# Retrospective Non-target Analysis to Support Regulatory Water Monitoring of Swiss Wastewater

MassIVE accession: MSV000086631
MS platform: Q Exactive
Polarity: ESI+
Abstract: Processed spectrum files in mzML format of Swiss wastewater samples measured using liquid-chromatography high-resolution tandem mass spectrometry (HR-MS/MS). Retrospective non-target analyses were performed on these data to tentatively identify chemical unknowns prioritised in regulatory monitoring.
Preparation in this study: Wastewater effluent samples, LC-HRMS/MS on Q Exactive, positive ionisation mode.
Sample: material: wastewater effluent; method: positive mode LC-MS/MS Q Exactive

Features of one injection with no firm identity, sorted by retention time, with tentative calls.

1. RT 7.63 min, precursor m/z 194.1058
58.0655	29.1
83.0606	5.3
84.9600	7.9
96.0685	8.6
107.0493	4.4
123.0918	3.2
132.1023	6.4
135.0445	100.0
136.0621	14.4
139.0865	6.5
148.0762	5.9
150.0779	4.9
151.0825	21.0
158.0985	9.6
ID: Fragments with one fitting formula: 136.0621 C5H6N5+, 83.0606 C4H7N2+, 58.0655 C3H8N+.

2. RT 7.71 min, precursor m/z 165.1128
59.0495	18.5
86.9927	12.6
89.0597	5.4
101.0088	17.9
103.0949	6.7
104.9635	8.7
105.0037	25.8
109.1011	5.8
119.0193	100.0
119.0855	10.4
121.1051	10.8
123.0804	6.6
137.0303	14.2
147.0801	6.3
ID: Best ion formula, uncertain: C7H17O4+. The call may need more than this one scan. Much of the strong signal is not assigned to this ion.

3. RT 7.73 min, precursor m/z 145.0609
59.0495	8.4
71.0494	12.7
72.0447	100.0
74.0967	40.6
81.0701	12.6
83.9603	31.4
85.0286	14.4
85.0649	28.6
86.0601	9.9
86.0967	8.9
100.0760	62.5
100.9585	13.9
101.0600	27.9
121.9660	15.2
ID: Best ion formula, uncertain: C5H9N2O3+. The call may need more than this one scan.

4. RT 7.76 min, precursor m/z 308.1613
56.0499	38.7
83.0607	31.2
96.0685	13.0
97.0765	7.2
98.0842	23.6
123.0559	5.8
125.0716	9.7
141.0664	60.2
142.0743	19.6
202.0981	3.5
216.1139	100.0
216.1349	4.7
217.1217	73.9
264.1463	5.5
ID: Ranked ion formulas (unconfirmed): C15H22N3O4+ 0.77. Top candidate: [M+H]+ of C15H21N3O4. Under C15H22N3O4+: main product ions: 216.1349 C9H18N3O3+, 216.1139 C12H14N3O+, 141.0664 C6H9N2O2+, 125.0716 C6H9N2O+, 123.0559 C6H7N2O+, 97.0765 C5H9N2+, 83.0607 C4H7N2+, 56.0499 C3H6N+.

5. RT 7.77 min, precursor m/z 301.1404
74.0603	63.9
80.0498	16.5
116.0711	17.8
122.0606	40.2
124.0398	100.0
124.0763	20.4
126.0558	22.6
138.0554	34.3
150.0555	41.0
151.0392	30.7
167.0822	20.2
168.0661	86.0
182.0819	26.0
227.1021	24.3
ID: Likely formula C13H20N2O6 ([M+H]+, ion C13H21N2O6+). Estimated probability 0.85.
Peaks:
  m/z 74.0603 C3H8NO+
  m/z 80.0498 C5H6N+
  m/z 116.0711 C5H10NO2+
  m/z 122.0606 C7H8NO+
  m/z 124.0398 C6H6NO2+
  m/z 124.0763 C7H10NO+
  m/z 126.0558 C6H8NO2+
  m/z 138.0554 C7H8NO2+
  m/z 150.0555 C8H8NO2+
  m/z 151.0392 C8H7O3+
  m/z 167.0822 C8H11N2O2+
  m/z 168.0661 C8H10NO3+
  m/z 182.0819 C9H12NO3+

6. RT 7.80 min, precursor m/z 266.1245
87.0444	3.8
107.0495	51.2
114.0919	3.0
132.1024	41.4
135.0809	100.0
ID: Ranked ion formulas (unconfirmed): C10H20NO7+ 0.82. Under C10H20NO7+: main product ions: 135.0809 C9H11O+, 132.1024 C6H14NO2+, 107.0495 C7H7O+.

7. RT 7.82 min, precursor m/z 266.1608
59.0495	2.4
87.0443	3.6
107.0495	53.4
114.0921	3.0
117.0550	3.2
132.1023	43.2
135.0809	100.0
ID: Ion formula C11H24NO6+; adduct and structure open. A better scan would help confirm this. Estimated probability 0.92.
Peaks:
  m/z 107.0495 C7H7O+
  m/z 135.0809 C9H11O+

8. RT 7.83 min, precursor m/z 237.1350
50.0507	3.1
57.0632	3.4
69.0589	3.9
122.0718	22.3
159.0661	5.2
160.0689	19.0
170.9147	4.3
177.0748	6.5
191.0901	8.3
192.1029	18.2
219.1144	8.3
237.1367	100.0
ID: Fragments with one fitting formula: 122.0718 C6H8N3+.
